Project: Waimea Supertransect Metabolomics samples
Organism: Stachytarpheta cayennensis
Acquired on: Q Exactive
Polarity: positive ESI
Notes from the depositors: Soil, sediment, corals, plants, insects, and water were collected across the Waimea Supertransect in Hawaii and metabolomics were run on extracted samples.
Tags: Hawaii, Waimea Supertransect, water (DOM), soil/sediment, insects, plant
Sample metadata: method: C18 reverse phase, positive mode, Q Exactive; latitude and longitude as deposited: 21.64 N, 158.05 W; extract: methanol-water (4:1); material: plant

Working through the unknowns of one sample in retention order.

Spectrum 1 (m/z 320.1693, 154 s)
VS (over 60%): [123.0443 [C7H7O2+] 225.0757 [C11H13O5+ (loss of C3H13NO2)]]
S (25 to 60%): [179.0700 207.0649 [C11H11O4+] 130.0501 191.0896 211.0601 165.0547 [C9H9O3+] 193.0492 141.0544 [C7H9O3+] 279.0472]
M (5 to 25%): [131.0535 103.0394 [C4H7O3+] 190.0861 [C11H12NO2+] 137.0599 [C8H9O2+] 95.0496 [C6H7O+] 147.0440 [C9H7O2+] 113.0601 [C6H9O2+] 127.0757 [C7H11O2+] 243.0869 [C11H15O6+ (loss of C3H11NO)] 85.0289 [C4H5O2+] 155.0703 [C8H11O3+] 102.0556 221.0816 [C12H13O4+ (loss of C2H13NO3)] 109.0650 [C7H9O+] 174.0918 [C11H12NO+] 251.1761 151.0761 [C9H11O2+] 97.0653 [C6H9O+]]
W (up to 5%): [235.9660 275.1122 99.0446 [C5H7O2+] 121.0651 [C8H9O+]]
Which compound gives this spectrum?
Best ion formula, uncertain: C14H26NO7+.

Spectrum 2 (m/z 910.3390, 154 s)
VS (over 60%): [85.0290 [C4H5O2+] 145.0495 [C6H9O4+]]
S (25 to 60%): [127.0391 [C6H7O3+] 209.0807 [C11H13O4+] 325.1126 97.0289 [C5H5O2+] 163.0601 [C6H11O5+]]
M (5 to 25%): [191.0700 [C11H11O3+] 177.0546 [C10H9O3+] 109.0287 [C6H5O2+] 195.0650 [C10H11O4+] 91.0396 [C3H7O3+]]
W (up to 5%): [271.0805]
Best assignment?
Ion C35H60NO26+, likely [M+NH4]+ of C35H56O26; structure open.

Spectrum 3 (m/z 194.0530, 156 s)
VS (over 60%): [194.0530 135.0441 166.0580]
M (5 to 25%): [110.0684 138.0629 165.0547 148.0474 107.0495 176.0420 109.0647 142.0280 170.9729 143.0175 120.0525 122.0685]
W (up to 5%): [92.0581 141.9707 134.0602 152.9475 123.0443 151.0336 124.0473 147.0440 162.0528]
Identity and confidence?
Composition C10H9O4+; not identified further. The selected precursor is its M+1 isotope peak.

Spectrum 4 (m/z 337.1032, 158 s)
VS (over 60%): [130.0500 [C5H8NO3+]]
M (5 to 25%): [208.0603 [C10H10NO4+] 85.0290 [C4H5O2+] 102.0553 [C4H8NO2+] 320.0765 [C15H14NO7+ (loss of NH3)]]
W (up to 5%): [84.0449 [C4H6NO+]]
Best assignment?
Best ion formula, uncertain: C15H17N2O7+.

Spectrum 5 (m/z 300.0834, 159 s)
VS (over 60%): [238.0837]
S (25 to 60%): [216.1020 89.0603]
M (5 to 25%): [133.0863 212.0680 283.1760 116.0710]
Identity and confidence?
Fragments with one fitting formula: 133.0863 C6H13O3+, 116.0710 C5H10NO2+, 89.0603 C4H9O2+. Possible markers: 89.0603 (polyethylene glycol unit).

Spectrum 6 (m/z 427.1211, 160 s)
VS (over 60%): [427.1205 [C17H24NaO11+ precursor]]
M (5 to 25%): [215.0314 [C10H8NaO4+] 187.1116 [C13H15O+] 201.1275 [C14H17O+] 247.0580 [C11H12NaO5+] 159.1167 [C12H15+] 161.0964 [C11H13O+] 189.1277 [C13H17O+] 229.1222 [C15H17O2+]]
W (up to 5%): [217.1219 [C14H17O2+] 175.1115 [C12H15O+] 85.0290 [C4H5O2+] 247.1323 173.1328 [C13H17+] 233.0417 [C10H10NaO5+] 173.0961 [C12H13O+] 265.0683 [C11H14NaO6+] 131.0855 [C10H11+] 172.0883 [C12H12O+•] 199.1113 [C14H15O+] 203.0521 183.1167 [C14H15+] 211.1114 [C15H15O+] 219.1380 [C14H19O2+] 189.0911 [C12H13O2+] 265.1436 [C15H21O4+] 409.1116 [C17H22NaO10+ (loss of H2O)] 105.0700 [C8H9+] 205.1225 [C13H17O2+] 185.0422 [C6H10NaO5+] 159.0803 [C11H11O+] 136.9849 [C4H2NaO4+] 145.1012 [C11H13+] 404.0799 147.0806 [C10H11O+] 171.1169 [C13H15+]]
Best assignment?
Tentatively Theviridoside, COC(=O)C1=COC(OC2OC(CO)C(O)C(O)C2O)C2C(CO)=CCC12O or a related isomer (C17H24O11, [M+Na]+).
Structure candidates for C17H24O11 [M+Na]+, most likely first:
Theviridoside, COC(=O)C1=COC(OC2OC(CO)C(O)C(O)C2O)C2C(CO)=CCC12O (19%)
hastatoside, COC(=O)C1=COC(OC2OC(CO)C(O)C(O)C2O)C2C(C)CC(=O)C12O (6%)
gardenoside, COC(=O)C1=COC(OC2OC(CO)C(O)C(O)C2O)C2C1C=CC2(O)CO (6%)
COC(=O)C1=COC(OC2OC(CO)C(O)C(O)C2O)C2C1(O)CC1OC12C (5%)
none of these (64%)

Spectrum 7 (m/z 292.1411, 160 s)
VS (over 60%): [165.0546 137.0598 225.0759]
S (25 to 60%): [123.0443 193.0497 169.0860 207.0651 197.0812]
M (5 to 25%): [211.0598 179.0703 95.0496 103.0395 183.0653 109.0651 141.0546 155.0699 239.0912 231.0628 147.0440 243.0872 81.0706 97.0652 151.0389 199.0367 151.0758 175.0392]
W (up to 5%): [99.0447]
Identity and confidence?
Fragments with one fitting formula: 141.0546 C7H9O3+, 109.0651 C7H9O+, 103.0395 C4H7O3+, 97.0652 C6H9O+, 95.0496 C6H7O+, 81.0706 C6H9+.

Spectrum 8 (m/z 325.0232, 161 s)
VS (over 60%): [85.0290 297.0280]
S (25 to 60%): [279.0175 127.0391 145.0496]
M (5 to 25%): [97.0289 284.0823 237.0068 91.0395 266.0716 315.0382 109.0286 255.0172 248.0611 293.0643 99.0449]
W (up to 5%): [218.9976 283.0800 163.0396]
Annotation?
Neutral losses: CH2O2 to 279.0175. Fragments with one fitting formula: 127.0391 C6H7O3+, 109.0286 C6H5O2+, 97.0289 C5H5O2+, 91.0395 C3H7O3+, 85.0290 C4H5O2+. Candidate ion formulas, none certain: C10H13O10S+ (score 0.39, explains 70%).

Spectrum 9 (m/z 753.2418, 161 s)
VS (over 60%): [753.2422 [C29H46NaO21+ precursor]]
M (5 to 25%): [509.1471 527.1592 [C18H32NaO16+] 365.1066 [C12H22NaO11+] 347.0962 [C12H20NaO10+]]
W (up to 5%): [429.1372 [C17H26NaO11+] 217.0482 [C10H10NaO4+] 591.1890 677.2240 543.1697 [C22H32NaO14+] 85.0292 [C4H5O2+] 604.2677 94.9645 150.0283 327.1015 [C22H15O3+]]
Which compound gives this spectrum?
Ion C29H46NaO21+, likely [M+Na]+ of C29H46O21; structure open.

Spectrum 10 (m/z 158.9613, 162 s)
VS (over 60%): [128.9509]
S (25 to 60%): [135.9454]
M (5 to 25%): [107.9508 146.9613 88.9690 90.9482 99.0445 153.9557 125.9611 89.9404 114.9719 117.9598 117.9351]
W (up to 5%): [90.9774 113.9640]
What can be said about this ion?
Reads as inorganic or metal-containing ion.

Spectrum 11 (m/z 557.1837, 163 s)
VS (over 60%): [297.0943 [C12H18NaO7+] 283.0786 [C11H16NaO7+]]
S (25 to 60%): [265.0681 [C11H14NaO6+]]
M (5 to 25%): [163.0365 [C7H8NaO3+] 247.0574 [C11H12NaO5+] 195.0629 [C8H12NaO4+]]
Identity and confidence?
Best ion formula, uncertain: C23H34NaO14+.

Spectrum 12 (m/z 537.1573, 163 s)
VS (over 60%): [263.0524 [C11H12NaO6+] 297.0942]
M (5 to 25%): [163.0364 [C7H8NaO3+] 265.0677]
W (up to 5%): [195.0629 [C8H12NaO4+]]
Best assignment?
Ion C23H30NaO13+, likely [M+Na]+ of C23H30O13; structure open.

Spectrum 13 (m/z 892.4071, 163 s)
VS (over 60%): [147.0440 [C9H7O2+]]
M (5 to 25%): [292.2017 155.1178 [C8H15N2O+] 157.1334 [C8H17N2O+] 191.0702 [C11H11O3+] 119.0494 [C8H7O+]]
W (up to 5%): [218.1179 [C13H16NO2+] 275.1758 [C16H23N2O2+] 85.0288 [C4H5O2+] 172.1445 [C8H18N3O+]]
Which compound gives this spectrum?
Best ion formula, uncertain: C43H62N3O17+.

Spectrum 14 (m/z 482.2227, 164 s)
VS (over 60%): [208.0968 [C11H14NO3+]]
S (25 to 60%): [267.1228 135.0442 [C8H7O2+] 249.1120 [C14H17O4+] 169.0860 [C9H13O3+] 159.0653 [C7H11O4+]]
M (5 to 25%): [115.0392 [C5H7O3+] 125.0599 [C7H9O2+] 97.0291 [C5H5O2+] 97.0654 [C6H9O+] 231.1017 [C14H15O3+] 213.0911 [C14H13O2+] 133.0495 [C5H9O4+] 189.0911 [C12H13O2+] 181.0499 [C9H9O4+] 99.0445 [C5H7O2+] 185.0961 [C13H13O+] 107.0495 [C7H7O+] 203.1072 [C13H15O2+] 79.0549 [C6H7+] 85.0291 [C4H5O2+] 157.0866 [C8H13O3+] 221.1178 [C13H17O3+] 207.1023 [C12H15O3+] 161.0964 [C11H13O+] 87.0446 [C4H7O2+] 207.0632 147.0803 [C10H11O+] 208.0665 190.0863 [C11H12NO2+] 81.0703 [C6H9+] 187.1116 [C13H15O+] 157.1008 [C12H13+] 169.0497 [C8H9O4+] 143.0703 [C7H11O3+] 141.0542 [C7H9O3+]]
Best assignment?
Best ion formula, uncertain: C20H36NO12+.

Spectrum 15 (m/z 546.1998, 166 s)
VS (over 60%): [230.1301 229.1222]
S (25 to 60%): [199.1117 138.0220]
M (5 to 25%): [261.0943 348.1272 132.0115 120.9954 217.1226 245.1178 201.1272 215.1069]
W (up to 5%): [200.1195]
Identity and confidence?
Candidate ion formulas, none certain: C24H36NO11S+ (score 0.42, explains 91%).

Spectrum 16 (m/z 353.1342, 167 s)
VS (over 60%): [130.0500 [C5H8NO3+] 224.0915 [C11H14NO4+]]
M (5 to 25%): [206.0811 [C11H12NO3+] 353.1350 [C16H21N2O7+ precursor] 85.0289 [C4H5O2+] 102.0554 [C4H8NO2+] 84.0449 [C4H6NO+] 207.0649 [C11H11O4+]]
W (up to 5%): [192.0654 [C10H10NO3+]]
What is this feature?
Best ion formula, uncertain: C16H21N2O7+. A better scan would help confirm this.
